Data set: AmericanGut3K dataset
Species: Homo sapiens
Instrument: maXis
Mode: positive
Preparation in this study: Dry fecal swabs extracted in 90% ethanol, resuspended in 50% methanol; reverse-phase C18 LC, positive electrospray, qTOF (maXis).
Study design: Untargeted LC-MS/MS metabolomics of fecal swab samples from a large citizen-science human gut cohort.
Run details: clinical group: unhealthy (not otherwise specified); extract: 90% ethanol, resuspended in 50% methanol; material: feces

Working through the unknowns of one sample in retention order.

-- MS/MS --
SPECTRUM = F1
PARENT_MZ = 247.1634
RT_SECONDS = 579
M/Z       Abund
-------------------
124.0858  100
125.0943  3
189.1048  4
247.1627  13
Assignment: Ion formula probably C11H23N2O4+. A better scan would help confirm this. Some main peaks are unassigned, so the spectrum may be mixed.

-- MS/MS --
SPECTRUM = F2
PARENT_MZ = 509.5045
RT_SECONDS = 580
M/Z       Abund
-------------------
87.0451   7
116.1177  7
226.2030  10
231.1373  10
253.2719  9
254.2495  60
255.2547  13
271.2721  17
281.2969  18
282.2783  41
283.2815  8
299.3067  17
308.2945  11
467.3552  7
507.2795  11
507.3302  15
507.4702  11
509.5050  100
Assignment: Ion formula probably C32H65N2O2+. A better scan would help confirm this.

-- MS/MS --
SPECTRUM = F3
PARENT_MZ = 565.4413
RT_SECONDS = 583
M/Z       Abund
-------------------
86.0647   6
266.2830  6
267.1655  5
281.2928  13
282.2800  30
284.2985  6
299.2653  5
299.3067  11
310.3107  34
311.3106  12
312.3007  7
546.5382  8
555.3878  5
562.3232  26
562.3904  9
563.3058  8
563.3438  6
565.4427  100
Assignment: Ion formula probably C32H62NaO6+. Another ion of the same compound would help confirm this.

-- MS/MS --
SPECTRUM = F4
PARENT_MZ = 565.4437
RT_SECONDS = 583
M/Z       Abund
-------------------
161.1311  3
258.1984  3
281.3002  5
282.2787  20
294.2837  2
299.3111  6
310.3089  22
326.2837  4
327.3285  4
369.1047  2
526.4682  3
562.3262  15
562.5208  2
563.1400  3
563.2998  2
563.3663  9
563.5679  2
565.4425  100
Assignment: Ion formula probably C32H62NaO6+. Another ion of the same compound would help confirm this.

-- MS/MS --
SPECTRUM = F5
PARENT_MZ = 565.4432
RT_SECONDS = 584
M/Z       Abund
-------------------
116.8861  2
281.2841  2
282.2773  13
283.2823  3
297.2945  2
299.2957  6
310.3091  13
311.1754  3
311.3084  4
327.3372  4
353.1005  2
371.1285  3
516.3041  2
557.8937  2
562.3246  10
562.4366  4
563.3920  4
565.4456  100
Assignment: Ion formula probably C32H62NaO6+. Another ion of the same compound would help confirm this.

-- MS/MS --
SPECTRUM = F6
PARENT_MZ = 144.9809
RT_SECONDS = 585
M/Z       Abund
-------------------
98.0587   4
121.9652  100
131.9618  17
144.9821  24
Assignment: Ion formula probably C2H7ClO3P+. A better scan would help confirm this. Some main peaks are unassigned, so the spectrum may be mixed.

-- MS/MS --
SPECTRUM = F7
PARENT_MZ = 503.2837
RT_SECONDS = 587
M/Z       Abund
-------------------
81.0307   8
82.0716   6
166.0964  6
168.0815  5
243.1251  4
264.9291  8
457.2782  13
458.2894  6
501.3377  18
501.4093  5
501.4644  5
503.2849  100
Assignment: Precursor loses CH2O2 to 457.2782. Small ions: 166.0964 C8H12N3O+. No confident formula. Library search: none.

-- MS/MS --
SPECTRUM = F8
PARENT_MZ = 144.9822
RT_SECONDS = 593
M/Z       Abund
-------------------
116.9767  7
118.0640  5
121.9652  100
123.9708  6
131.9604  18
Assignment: Likely inorganic or metal-containing ion.
